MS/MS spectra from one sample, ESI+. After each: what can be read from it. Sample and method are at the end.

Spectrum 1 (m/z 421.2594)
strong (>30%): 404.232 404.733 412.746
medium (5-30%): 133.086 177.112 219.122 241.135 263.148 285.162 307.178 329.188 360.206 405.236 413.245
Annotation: Precursor loses NH3 to 404.232. No confident formula. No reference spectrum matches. Retention time: 4.4 min.

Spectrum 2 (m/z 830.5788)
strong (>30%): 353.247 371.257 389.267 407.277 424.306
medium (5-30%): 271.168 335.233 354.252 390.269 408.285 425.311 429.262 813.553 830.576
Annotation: Likely 3-alpha-7-beta-12-keto, CC(CCC(=O)O)C1CCC2C3C(O)CC4CC(O)CCC4(C)C3CC(=O)C12C or a close isomer (C24H38O5, [2M+NH4]+). Class: Steroids and steroid derivatives. This ion alone may not settle the call. Estimated probability 0.82. Retention time: 6.0 min.
Peak assignments: 830.576 C48H80NO10+ precursor; 813.553 C48H77O10+ loss of NH3; 429.262 C26H37O5+; 424.306 C24H42NO5+; 408.285 C24H40O5+•; 407.277 C24H39O5+; 389.267 C24H37O4+; 371.257 C24H35O3+; 353.247 C24H33O2+; 271.168 C18H23O2+

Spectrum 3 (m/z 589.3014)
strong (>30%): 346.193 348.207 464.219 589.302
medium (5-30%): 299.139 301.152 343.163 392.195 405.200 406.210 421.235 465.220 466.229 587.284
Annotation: Ion C33H41N4O6+, likely [M+H]+ of C33H40N4O6; structure open. Estimated probability 0.83. Retention time: 5.7 min.
Peak assignments: 589.302 C33H41N4O6+ precursor; 465.220 C30H29N2O3+; 406.210 C24H28N3O3+; 405.200 C21H29N2O6+; 392.195 C23H26N3O3+; 348.207 C22H26N3O+; 299.139 C17H19N2O3+
Structure candidates for C33H40N4O6 [M+H]+, most likely first: CC=C1C(=CC2=NC(=Cc3[nH]c(CC4NC(=O)C(CC)=C4C)c(C)c3CCC(=O)O)C(CCC(=O)O)=C2C)NC(=O)C1C (in silico) (0.13); something else (0.87)

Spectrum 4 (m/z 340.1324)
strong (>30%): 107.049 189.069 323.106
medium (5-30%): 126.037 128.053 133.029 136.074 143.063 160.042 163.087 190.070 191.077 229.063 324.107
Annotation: [M+H]+ of C15H21N3O4S, probably CC1(C)SC(CNC(=O)C(N)c2ccc(O)cc2)NC1C(=O)O. Class: Carboxylic acids and derivatives. Estimated probability 0.71. Retention time: 2.9 min.
Peak assignments: 323.106 C15H19N2O4S+ loss of NH3; 229.063 C9H13N2O3S+; 189.069 C7H13N2O2S+ (*NCC1NC(C(=O)O)C(C)(C)S1); 163.087 C9H11N2O+; 160.042 C6H10NO2S+ (*C1NC(C(=O)O)C(C)(C)S1); 143.063 C6H11N2S+; 128.053 C6H10NS+; 126.037 C6H8NS+; 107.049 C7H7O+
Structure candidates for C15H21N3O4S [M+H]+, most likely first: CC1(C)SC(CNC(=O)C(N)c2ccc(O)cc2)NC1C(=O)O (0.71); something else (0.29)

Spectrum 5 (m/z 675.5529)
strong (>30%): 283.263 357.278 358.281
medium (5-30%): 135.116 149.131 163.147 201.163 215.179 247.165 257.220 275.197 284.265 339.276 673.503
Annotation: Ion C42H75O6+, likely [M+H]+ of C42H74O6; structure open. Class: Steroids and steroid derivatives. Estimated probability 0.86. Retention time: 11.9 min.
Peak assignments: 357.278 C24H37O2+; 283.263 C18H35O2+; 215.179 C16H23+; 201.163 C15H21+; 135.116 C10H15+
Structure candidates for C42H74O6 [M+H]+, most likely first: CCCCCCC(O)CCCCCCCCCCC(=O)OC1CCC2(C)C(CCC3C2CC(O)C2(C)C(C(C)CCC(=O)O)CCC32)C1 (in silico) (0.08); CCCCCCC(O)CCCCCCCCCCC(=O)OC1CCC2(C)C(C1)CC(O)C1C2CCC2(C)C(C(C)CCC(=O)O)CCC12 (in silico) (0.06); something else (0.86)

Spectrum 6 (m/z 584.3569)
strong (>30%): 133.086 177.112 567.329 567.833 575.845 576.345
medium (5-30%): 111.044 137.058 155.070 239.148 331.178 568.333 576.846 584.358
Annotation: Precursor loses NH3 to 567.329. No confident formula. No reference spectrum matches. Retention time: 4.5 min.

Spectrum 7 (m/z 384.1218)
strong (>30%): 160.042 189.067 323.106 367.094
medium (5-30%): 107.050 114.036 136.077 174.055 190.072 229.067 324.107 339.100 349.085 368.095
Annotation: Best ion formula, uncertain: C16H22N3O6S+. Estimated probability 0.71. Retention time: 0.6 min.
Peak assignments: 367.094 C16H19N2O6S+ loss of NH3; 349.085 C16H17N2O5S+ loss of H2O + NH3; 339.100 C15H19N2O5S+ loss of CH3NO; 323.106 C15H19N2O4S+ loss of CH3NO2; 174.055 C10H8NO2+; 160.042 C6H10NO2S+; 114.036 C5H8NS+; 107.050 C7H7O+

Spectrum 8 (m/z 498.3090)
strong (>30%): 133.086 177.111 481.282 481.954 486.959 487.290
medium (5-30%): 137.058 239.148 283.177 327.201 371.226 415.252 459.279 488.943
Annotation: Precursor loses NH3 to 481.282. Formula candidates: C26H44NO8+ (55% of fragment height). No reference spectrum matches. Retention time: 4.8 min.

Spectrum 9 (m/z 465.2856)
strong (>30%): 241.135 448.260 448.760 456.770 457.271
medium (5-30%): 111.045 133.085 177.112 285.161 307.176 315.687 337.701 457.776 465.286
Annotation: Precursor loses NH3 to 448.260. Small ions: 111.045 C6H7O2+. No confident formula. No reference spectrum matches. Retention time: 4.6 min.

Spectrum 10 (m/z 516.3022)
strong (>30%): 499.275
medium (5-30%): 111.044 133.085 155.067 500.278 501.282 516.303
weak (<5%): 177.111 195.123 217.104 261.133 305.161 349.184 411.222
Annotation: Ion C22H46NO12+, likely [M+NH4]+ of C22H42O12; structure open. Estimated probability 0.80. Retention time: 3.9 min.
Peak assignments: 516.303 C22H46NO12+ precursor; 499.275 C22H43O12+ loss of NH3; 411.222 C18H35O10+; 261.133 C12H21O6+; 195.123 C8H19O5+; 133.085 C6H13O3+; 111.044 C6H7O2+
Structure candidates for C22H42O12 [M+NH4]+, most likely first: OCCOCCOCCOCCOC1COC2C(OCCOCCOCCOCCO)COC12 (0.46); O=C(CCCCC(=O)OCCOCCOCCOCCO)OCCOCCOCCOCCO (0.07); something else (0.47)

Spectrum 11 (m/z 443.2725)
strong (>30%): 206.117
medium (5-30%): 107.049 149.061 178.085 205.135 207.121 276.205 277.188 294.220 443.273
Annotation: Ion C25H36N3O4+, likely [M+H]+ of C25H35N3O4; structure open. Class: Phenols. The selected precursor is its M+1 isotope peak. Estimated probability 0.78. Retention time: 3.9 min.

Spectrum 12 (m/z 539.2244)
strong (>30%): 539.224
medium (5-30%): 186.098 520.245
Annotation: Composition C28H36NaO9+; not identified further. This ion alone may not settle the call. Retention time: 6.0 min.

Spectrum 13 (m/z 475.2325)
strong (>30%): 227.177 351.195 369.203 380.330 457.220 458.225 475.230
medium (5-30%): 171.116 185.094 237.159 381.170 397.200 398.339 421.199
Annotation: Best ion formula, uncertain: C26H35O8+. Retention time: 5.5 min.

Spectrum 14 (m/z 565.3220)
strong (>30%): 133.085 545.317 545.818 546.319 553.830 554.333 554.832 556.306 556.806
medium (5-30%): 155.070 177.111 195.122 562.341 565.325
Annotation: Precursor loses HF to 545.317. No confident formula. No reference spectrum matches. Retention time: 4.6 min.

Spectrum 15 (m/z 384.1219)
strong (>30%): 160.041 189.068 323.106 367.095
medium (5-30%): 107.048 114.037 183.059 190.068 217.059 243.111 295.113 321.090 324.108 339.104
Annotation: Best ion formula, uncertain: C16H22N3O6S+. Estimated probability 0.71. Retention time: 1.0 min.
Peak assignments: 367.095 C16H19N2O6S+ loss of NH3; 323.106 C15H19N2O4S+ loss of CH3NO2; 321.090 C15H17N2O4S+ loss of CH5NO2; 243.111 C11H17NO5+•; 217.059 C11H9N2O3+; 190.068 C11H12NS+; 183.059 C8H11N2OS+; 160.041 C6H10NO2S+; 114.037 C5H8NS+

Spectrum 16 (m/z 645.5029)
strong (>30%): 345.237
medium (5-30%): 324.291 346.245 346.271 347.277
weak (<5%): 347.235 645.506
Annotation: Formula candidates: C35H69N2O8+ (100% of fragment height). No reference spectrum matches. Retention time: 8.9 min.

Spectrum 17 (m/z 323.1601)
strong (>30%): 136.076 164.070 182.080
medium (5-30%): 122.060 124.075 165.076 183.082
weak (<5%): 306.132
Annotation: Best ion formula, uncertain: C16H23N2O5+. Estimated probability 0.51. Retention time: 4.0 min.
Peak assignments: 306.132 C16H20NO5+ loss of NH3; 182.080 C9H12NO3+; 164.070 C9H10NO2+; 136.076 C8H10NO+; 124.075 C7H10NO+; 122.060 C7H8NO+

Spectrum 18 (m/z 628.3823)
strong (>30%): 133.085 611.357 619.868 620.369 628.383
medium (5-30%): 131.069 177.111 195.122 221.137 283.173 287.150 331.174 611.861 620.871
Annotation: Precursor loses NH3 to 611.357. No confident formula. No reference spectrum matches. Retention time: 4.6 min.

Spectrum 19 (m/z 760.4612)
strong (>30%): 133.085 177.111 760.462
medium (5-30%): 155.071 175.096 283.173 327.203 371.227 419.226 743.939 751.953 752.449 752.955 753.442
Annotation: Small ions: 155.071 C8H11O3+. No confident formula. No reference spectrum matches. Retention time: 4.8 min.

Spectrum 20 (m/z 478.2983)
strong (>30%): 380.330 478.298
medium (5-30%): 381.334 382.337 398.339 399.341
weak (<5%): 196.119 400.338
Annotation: Best ion formula, uncertain: C27H44NO4S+. Class: Steroids and steroid derivatives. Estimated probability 0.63. Retention time: 5.5 min.
Peak assignments: 478.298 C27H44NO4S+ precursor; 398.339 C27H44NO+ loss of SO3; 380.330 C27H42N+ loss of H2O4S

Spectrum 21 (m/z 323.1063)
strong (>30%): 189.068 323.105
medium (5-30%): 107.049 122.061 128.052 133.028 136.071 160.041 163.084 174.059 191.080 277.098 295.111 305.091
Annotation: Ion C15H19N2O4S+, likely [M+H]+ of C15H18N2O4S; structure open. Retention time: 2.9 min.

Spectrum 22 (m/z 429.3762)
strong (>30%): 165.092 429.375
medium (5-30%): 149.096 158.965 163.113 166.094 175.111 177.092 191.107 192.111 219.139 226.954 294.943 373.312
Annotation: Composition C29H49O2+; not identified further. A better scan would help confirm this. Estimated probability 0.96. Retention time: 12.8 min.
Peak assignments: 429.375 C29H49O2+ precursor; 373.312 C25H41O2+ loss of C4H8; 219.139 C14H19O2+; 191.107 C12H15O2+; 175.111 C12H15O+; 165.092 C10H13O2+; 163.113 C11H15O+; 149.096 C10H13O+

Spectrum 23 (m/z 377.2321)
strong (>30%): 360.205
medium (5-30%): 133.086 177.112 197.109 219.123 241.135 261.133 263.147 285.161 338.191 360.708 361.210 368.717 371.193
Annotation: Precursor loses NH3 to 360.205. Small ions: 133.086 C6H13O3+. No confident formula. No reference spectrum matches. Retention time: 4.3 min.

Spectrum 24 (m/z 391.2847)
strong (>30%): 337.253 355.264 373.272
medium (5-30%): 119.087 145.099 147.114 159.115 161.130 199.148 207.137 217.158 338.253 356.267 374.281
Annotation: Likely cholic acid, CC(CCC(=O)O)C1CCC2C3C(O)CC4CC(O)CCC4(C)C3CC(O)C12C or a close isomer (C24H40O5, [M+H-H2O]+). Estimated probability 0.74. Retention time: 6.9 min.
Peak assignments: 374.281 C24H38O3+•; 373.272 C24H37O3+ loss of H2O; 355.264 C24H35O2+ loss of 2 H2O; 337.253 C24H33O+ loss of 3 H2O; 217.158 C15H21O+; 207.137 C13H19O2+; 199.148 C15H19+
Structure candidates, most likely first: cholic acid, CC(CCC(=O)O)C1CCC2C3C(O)CC4CC(O)CCC4(C)C3CC(O)C12C as [M+H-H2O]+ (0.18); CC(CCC(=O)O)C1CCC2C3CCC4CC(O)CCC4(C)C34OC4CC12C as [M+H]+ (0.04); 3beta-Hydroxy-11-oxo-5beta-cholan-24-oic Acid, CC(CCC(=O)O)C1CCC2C3CCC4CC(O)CCC4(C)C3C(=O)CC12C as [M+H]+ (0.04); CC(CCC(=O)O)C1CCC2C3C(O)CC4CC(O)CCC4(C)C3C(O)CC12C as [M+H-H2O]+ (0.04); 3alpha,12alpha,15alpha-Trihydroxy-5beta-cholan-24-oic Acid, CC(CCC(=O)O)C1CC(O)C2C3CCC4CC(O)CCC4(C)C3CC(O)C12C as [M+H-H2O]+ (0.04); something else (0.66)

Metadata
Organism: Homo sapiens
Acquired on: maXis
Study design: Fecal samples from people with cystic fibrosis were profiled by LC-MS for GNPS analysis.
Clinical group: cystic fibrosis
Material: feces
Project: CF Fecal study
Keywords: cystic fibrosis, fecal
MassIVE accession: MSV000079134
